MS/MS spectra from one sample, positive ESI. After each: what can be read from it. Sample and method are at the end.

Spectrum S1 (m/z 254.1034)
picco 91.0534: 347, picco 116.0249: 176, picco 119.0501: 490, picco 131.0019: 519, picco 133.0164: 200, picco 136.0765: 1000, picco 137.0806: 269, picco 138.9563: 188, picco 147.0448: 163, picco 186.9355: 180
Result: Tentatively N-Lactoyl-tyrosine (N-Lac-Tyr), CC(O)C(=O)NC(Cc1ccc(O)cc1)C(=O)O or a related isomer (C12H15NO5, [M+H]+). Some main peaks are unassigned, so the spectrum may be mixed. Eluted at 2.1 min.

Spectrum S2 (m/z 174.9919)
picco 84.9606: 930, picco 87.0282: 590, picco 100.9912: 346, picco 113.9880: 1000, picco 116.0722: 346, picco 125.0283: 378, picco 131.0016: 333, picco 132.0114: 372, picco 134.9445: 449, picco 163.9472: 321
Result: Losses from the precursor: CO2 to 131.0016, C2H2O3 to 100.9912. Eluted at 2.2 min.

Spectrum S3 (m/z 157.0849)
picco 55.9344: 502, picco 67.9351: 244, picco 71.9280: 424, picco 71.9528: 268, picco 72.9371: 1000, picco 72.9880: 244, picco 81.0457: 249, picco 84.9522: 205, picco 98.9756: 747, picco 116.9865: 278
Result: By mass alone: 81.0457 C4H5N2+. Eluted at 2.2 min.

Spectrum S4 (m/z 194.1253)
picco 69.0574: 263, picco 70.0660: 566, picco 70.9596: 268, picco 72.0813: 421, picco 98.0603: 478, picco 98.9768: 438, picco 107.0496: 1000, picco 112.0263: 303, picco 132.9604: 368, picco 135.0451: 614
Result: By mass alone: 72.0813 C4H10N+. Eluted at 2.2 min.

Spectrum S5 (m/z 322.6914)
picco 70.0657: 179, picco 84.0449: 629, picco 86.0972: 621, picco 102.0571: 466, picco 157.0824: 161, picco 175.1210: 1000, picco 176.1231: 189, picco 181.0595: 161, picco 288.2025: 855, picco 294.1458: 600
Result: By mass alone: 86.0972 C5H12N+, 84.0449 C4H6NO+, 70.0657 C4H8N+. Commonly read as 86.0972 (leucine or isoleucine immonium), 84.0449 (glutamate or glutamine fragment), 70.0657 (proline immonium), though other structures fit. Eluted at 2.2 min.

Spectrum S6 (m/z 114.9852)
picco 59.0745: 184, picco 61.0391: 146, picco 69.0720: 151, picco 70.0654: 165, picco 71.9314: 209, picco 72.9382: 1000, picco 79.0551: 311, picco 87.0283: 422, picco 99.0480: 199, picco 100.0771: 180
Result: Losses from the precursor: C3H6 to 72.9382. Eluted at 2.2 min.

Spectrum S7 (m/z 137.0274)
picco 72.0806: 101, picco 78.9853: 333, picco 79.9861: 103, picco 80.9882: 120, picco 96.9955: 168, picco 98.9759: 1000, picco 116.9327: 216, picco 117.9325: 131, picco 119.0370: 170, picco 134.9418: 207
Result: Unassigned. Eluted at 2.3 min.

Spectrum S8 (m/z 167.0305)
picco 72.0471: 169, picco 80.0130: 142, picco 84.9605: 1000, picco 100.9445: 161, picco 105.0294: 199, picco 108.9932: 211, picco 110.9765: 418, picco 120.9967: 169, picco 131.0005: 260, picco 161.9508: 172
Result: Unknown. Eluted at 2.3 min.

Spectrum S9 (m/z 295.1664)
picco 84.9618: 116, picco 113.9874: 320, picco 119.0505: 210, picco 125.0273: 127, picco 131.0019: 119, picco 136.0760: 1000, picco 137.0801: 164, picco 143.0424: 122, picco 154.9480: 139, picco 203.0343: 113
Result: Likely formula C15H22N2O4 ([M+H]+, ion C15H23N2O4+). Eluted at 2.4 min.

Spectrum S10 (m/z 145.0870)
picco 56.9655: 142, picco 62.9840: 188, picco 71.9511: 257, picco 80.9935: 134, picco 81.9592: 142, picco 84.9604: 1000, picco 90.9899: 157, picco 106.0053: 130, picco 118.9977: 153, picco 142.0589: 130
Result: No annotation. Eluted at 2.4 min.

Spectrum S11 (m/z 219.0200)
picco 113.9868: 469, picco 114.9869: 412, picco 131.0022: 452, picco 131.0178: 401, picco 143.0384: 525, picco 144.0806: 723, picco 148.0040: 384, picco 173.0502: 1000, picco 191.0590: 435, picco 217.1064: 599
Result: No confident match or formula. Eluted at 2.6 min.

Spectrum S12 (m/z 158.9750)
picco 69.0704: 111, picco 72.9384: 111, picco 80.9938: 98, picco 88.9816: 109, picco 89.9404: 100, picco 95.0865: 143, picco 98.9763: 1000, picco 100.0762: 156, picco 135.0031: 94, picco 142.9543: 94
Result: No annotation. Eluted at 2.6 min.

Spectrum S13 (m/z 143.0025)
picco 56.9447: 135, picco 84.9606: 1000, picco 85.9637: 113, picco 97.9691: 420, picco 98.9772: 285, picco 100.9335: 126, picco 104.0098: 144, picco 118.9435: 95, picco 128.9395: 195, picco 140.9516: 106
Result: Best ion formula, uncertain: C4H9Cl2O+. Eluted at 2.6 min.
Candidates for C4H8Cl2O [M+H]+, with the chance of each: 0.11 Bis(chloroethyl) ether, ClCCOCCCl; 0.89 none of these

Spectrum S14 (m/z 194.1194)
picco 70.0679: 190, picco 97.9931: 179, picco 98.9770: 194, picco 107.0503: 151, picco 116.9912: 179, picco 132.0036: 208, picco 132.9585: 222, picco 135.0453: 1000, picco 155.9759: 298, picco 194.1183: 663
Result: Losses from the precursor: C3H9N to 135.0453. By mass alone: 107.0503 C7H7O+. Eluted at 2.6 min.

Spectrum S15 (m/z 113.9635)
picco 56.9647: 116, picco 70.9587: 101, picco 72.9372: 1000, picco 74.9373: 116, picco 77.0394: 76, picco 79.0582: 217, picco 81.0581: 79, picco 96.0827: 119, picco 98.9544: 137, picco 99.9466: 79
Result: Losses from the precursor: HNCO to 70.9587. Eluted at 2.7 min.

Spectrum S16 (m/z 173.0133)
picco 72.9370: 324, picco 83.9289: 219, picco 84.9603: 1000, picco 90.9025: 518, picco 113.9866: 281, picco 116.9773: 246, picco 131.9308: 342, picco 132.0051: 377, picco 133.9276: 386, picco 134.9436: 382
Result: Unassigned. Eluted at 2.7 min.

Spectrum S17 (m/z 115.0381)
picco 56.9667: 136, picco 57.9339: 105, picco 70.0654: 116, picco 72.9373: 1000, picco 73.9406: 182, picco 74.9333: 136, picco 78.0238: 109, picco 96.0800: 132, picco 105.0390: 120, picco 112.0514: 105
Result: Unassigned. Eluted at 2.7 min.

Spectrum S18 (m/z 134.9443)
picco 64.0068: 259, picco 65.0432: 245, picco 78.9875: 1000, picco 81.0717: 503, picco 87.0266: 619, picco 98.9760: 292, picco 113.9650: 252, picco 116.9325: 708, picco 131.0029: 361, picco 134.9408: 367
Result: No annotation. Eluted at 2.8 min.

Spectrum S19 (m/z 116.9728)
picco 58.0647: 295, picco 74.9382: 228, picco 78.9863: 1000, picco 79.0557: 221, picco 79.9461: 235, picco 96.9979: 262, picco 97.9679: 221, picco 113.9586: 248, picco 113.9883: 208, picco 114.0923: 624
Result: No annotation. Eluted at 2.8 min.

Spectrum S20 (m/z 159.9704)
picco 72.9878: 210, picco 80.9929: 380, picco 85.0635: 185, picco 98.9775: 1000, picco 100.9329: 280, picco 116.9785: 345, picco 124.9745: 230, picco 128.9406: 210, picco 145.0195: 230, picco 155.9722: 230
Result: No annotation. Eluted at 2.9 min.

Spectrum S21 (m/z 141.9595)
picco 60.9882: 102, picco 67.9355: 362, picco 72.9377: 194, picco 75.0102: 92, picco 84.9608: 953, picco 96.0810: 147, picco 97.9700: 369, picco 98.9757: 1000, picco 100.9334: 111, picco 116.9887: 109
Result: Losses from the precursor: CO2 to 97.9700. Eluted at 2.9 min.

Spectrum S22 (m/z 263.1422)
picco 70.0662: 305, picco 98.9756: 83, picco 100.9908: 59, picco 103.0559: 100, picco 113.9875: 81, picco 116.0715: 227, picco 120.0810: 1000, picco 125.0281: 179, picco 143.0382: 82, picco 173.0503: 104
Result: Formula candidates: C11H23N2O3S+, score 0.31. By mass alone: 116.0715 C5H10NO2+, 70.0662 C4H8N+. Commonly read as 70.0662 (proline immonium), though other structures fit. Eluted at 3.0 min.

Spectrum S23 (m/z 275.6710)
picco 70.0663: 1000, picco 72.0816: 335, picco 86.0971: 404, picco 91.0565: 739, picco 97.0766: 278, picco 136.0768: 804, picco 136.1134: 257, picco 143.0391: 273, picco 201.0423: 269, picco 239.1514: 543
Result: By mass alone: 72.0816 C4H10N+, 70.0663 C4H8N+. Commonly read as 70.0663 (proline immonium), though other structures fit. Eluted at 3.0 min.

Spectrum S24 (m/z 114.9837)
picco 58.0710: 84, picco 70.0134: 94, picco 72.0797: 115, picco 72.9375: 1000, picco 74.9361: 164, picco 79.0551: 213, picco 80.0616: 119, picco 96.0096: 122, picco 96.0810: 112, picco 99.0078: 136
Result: Losses from the precursor: C3H6 to 72.9375. Eluted at 3.0 min.

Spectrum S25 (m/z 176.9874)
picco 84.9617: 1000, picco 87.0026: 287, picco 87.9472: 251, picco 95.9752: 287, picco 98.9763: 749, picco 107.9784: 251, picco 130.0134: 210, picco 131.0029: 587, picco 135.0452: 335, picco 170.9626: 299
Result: No confident match or formula. Eluted at 3.0 min.

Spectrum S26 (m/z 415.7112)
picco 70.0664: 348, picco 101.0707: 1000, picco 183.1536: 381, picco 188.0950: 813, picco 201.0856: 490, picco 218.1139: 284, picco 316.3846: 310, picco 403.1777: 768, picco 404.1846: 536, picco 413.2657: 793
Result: By mass alone: 101.0707 C4H9N2O+, 70.0664 C4H8N+. Commonly read as 70.0664 (proline immonium), though other structures fit. Eluted at 3.0 min.

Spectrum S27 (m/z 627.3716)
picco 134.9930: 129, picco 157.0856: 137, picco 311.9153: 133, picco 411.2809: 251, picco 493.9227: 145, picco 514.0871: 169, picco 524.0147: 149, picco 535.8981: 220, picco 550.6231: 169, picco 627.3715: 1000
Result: Composition C29H51N6O9+; not identified further. A better scan would help confirm this. Some main peaks are unassigned, so the spectrum may be mixed. Eluted at 3.1 min.

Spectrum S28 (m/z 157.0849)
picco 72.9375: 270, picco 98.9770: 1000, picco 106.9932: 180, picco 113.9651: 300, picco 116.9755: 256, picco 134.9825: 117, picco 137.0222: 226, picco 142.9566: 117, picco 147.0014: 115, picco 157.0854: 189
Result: Unassigned. Eluted at 3.1 min.

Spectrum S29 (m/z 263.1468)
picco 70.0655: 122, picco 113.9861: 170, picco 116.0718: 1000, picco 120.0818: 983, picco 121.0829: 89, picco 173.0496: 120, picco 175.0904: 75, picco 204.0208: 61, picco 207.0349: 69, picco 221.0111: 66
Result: By mass alone: 120.0818 C8H10N+, 70.0655 C4H8N+. Commonly read as 120.0818 (phenylalanine immonium), though other structures fit. Eluted at 3.1 min.

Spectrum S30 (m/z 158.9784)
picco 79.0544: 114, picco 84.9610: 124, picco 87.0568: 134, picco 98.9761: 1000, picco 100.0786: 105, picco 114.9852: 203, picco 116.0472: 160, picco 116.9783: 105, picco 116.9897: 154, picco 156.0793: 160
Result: Unknown. Eluted at 3.2 min.

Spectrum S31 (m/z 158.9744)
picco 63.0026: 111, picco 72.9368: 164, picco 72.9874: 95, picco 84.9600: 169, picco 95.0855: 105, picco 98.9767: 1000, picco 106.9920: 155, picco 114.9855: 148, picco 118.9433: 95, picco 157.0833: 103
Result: Losses from the precursor: CO2 to 114.9855. Eluted at 3.2 min.

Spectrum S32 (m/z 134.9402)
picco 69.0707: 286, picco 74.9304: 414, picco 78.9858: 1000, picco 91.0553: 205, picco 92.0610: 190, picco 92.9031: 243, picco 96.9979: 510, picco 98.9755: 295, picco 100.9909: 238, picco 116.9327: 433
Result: Not annotated. Eluted at 3.2 min.

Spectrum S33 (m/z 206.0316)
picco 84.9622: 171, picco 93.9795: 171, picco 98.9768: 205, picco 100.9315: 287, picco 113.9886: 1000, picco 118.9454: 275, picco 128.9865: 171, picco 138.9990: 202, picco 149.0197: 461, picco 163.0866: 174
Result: No confident match or formula. Eluted at 3.2 min.

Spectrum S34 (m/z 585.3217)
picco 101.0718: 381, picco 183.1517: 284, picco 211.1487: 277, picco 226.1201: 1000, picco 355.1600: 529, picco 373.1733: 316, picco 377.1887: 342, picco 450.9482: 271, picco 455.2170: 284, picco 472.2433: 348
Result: Likely formula C26H44N6O9 ([M+H]+, ion C26H45N6O9+). A better scan would help confirm this. Eluted at 3.4 min.

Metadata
Sample origin: Fusarium domesticum
Instrument: impact
Study design: Cheese-rind fungi were grown alone as monocultures on cheese curd agar and profiled by MS2 metabolomics. The design compares the metabolite profiles of different fungal species and strains, with a methanol blank run alongside.
Treatment: monoculture (no partner)
Medium: cheese curd agar
Strain: 554A
Study: Fungi IKproject pooledbiologicalreplicates MS2
